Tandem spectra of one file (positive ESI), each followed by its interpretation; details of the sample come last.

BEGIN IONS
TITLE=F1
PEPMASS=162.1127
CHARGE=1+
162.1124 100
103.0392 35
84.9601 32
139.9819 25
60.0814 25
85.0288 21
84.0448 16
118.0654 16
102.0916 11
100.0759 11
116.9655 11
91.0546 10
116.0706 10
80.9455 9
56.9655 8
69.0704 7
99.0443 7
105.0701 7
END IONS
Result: Precursor loses C2H6O to 116.0706, C3H9N to 103.0392, C2H4O2 to 102.0916. Ion formula probably C7H16NO3+. (p = 0.89). tR 48 s.

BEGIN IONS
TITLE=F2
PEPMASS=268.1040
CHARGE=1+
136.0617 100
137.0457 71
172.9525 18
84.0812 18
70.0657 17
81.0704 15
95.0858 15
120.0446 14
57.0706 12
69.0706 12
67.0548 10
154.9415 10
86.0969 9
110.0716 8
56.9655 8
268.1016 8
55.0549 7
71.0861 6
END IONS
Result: Precursor loses C5H8O4 to 136.0617. [M+H]+ of C10H13N5O4; a weak lead is Adenosine, Nc1ncnc2c1ncn2C1OC(CO)C(O)C1O or something close to it. (p = 0.58). tR 49 s.
Possible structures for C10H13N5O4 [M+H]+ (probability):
  0.38 Adenosine, Nc1ncnc2c1ncn2C1OC(CO)C(O)C1O
  0.03 2-(hydroxymethyl)-5-(2-imino-1H-purin-9-yl)oxolane-3,4-diol, N=c1nc2c(c[nH]1)ncn2C1OC(CO)C(O)C1O
  0.59 other

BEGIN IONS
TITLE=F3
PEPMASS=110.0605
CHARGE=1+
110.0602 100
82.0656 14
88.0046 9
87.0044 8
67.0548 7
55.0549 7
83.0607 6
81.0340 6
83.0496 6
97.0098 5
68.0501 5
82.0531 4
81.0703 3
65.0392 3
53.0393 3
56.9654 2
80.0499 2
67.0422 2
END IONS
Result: Precursor loses HCN to 83.0496, CO to 82.0656, C2H2O to 68.0501, HNCO to 67.0548. Ion formula probably C6H8NO+. This scan alone may not settle the call. (p = 0.88). tR 49 s.

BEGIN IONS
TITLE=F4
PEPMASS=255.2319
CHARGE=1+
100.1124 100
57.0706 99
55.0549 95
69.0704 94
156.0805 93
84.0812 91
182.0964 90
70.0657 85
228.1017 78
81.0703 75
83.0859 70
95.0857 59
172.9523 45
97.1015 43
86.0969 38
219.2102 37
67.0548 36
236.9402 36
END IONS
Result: By mass alone: 97.1015 C7H13+, 95.0857 C7H11+, 83.0859 C6H11+, 81.0703 C6H9+, 69.0704 C5H9+, 67.0548 C5H7+, 57.0706 C4H9+, 55.0549 C4H7+. No formula scored well. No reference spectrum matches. tR 48 s.

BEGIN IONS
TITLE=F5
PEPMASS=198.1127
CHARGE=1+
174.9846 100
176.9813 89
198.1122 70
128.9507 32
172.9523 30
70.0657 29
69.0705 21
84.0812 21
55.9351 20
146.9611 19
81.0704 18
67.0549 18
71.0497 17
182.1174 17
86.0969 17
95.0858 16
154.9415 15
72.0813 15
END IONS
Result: Precursor loses C5H7NO3 to 69.0705. The ion is C10H16NO3+. tR 48 s.

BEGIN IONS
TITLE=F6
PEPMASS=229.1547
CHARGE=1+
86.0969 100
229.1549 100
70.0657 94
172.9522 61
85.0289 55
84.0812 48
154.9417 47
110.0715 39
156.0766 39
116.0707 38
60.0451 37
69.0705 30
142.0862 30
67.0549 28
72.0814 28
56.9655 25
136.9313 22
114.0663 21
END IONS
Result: Likely formula C11H20N2O3 ([M+H]+, ion C11H21N2O3+). Likely class: Carboxylic acids and derivatives. This scan alone may not settle the call. (p = 0.72). tR 49 s.

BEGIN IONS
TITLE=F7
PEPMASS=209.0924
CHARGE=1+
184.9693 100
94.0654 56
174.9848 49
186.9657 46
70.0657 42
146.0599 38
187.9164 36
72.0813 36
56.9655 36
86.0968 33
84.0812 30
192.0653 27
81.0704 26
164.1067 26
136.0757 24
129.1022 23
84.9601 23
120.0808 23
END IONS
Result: Ion formula probably C10H13N2O3+. (p = 0.71). tR 49 s.

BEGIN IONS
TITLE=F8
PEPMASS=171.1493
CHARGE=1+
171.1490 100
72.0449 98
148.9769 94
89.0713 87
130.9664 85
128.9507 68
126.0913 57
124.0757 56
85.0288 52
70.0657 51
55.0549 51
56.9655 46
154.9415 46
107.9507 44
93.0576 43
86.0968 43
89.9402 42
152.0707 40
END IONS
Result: Precursor loses C2H7N to 126.0913. Fragments: 126.0913 C7H12NO+, 89.0713 C3H9N2O+, 72.0449 C3H6NO+, 70.0657 C4H8N+. Ion formula probably C9H19N2O+. tR 48 s.

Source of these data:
Sample origin: Mus musculus
Instrument: Q Exactive Plus
Study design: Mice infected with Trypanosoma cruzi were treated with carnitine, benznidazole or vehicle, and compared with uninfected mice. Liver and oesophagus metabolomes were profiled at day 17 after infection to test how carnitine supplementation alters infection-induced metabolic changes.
Material: oesophagus
Strain: C3H/HeJ
Treatment: infected, carnitine
Health: acute Chagas disease
Method: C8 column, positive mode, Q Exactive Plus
Time: 17 days after infection
Dataset: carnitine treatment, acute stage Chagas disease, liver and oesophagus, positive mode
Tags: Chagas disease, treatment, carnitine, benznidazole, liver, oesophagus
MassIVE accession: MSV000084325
